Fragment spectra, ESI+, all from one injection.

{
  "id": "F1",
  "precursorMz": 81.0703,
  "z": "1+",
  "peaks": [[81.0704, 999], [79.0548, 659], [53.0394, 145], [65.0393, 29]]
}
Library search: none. No formula scored well. Precursor loses C2H4 to 53.0394. By mass alone: 79.0548 C6H7+. It comes off at 124 s.

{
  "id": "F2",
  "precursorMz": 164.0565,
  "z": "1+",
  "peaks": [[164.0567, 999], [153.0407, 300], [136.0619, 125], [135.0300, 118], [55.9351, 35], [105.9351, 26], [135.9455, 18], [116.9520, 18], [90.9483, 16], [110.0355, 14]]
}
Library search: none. No formula scored well. Precursor loses CO to 136.0619. By mass alone: 136.0619 C5H6N5+, 135.0300 C5H3N4O+. It comes off at 124 s.

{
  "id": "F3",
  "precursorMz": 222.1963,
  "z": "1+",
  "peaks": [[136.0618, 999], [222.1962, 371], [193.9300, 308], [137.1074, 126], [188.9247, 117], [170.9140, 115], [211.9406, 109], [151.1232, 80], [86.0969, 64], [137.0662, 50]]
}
Ion formula probably C13H24N3+. This spectrum alone may not be enough to confirm it. Some main peaks are unassigned, so the spectrum may be mixed. It comes off at 125 s.

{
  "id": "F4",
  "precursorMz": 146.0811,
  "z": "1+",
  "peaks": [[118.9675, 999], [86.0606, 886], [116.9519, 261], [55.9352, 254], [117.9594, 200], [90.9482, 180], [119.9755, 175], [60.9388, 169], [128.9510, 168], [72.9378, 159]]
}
C6H12NO3+; most likely C6H11NO3 as [M+H]+. No structure assigned. Some main peaks are unassigned, so the spectrum may be mixed. It comes off at 125 s.

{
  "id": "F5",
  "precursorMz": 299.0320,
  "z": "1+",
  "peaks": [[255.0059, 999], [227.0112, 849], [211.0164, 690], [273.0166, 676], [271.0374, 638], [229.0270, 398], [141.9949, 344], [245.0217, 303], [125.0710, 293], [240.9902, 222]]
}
Likely iron adduct ion: FeC10H15N2O5+. Confidence 0.85. It comes off at 126 s.

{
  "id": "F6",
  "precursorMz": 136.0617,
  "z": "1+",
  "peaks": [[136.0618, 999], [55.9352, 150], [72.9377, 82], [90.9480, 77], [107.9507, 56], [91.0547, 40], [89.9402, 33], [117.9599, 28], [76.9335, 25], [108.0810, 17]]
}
Reads as inorganic or metal-containing ion. Confidence 0.80. It comes off at 126 s.

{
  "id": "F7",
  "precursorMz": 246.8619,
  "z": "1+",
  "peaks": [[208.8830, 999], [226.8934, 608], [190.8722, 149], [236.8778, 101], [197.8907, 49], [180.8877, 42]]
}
Reads as inorganic or metal-containing ion. Confidence 0.80. It comes off at 127 s.

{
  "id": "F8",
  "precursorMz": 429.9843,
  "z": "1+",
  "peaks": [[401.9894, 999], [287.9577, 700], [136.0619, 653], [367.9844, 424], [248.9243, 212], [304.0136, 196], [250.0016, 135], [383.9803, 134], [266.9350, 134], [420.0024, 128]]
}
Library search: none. No formula scored well. Precursor loses CH2O2 to 383.9803. By mass alone: 136.0619 C5H6N5+. It comes off at 127 s.

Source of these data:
Source: Caenorhabditis elegans
Mass spectrometer: Q Exactive HF
Method: MS2 acquisition: top5
Genotype: wild type (N2)
Material: spent medium (exo-metabolome)
Study: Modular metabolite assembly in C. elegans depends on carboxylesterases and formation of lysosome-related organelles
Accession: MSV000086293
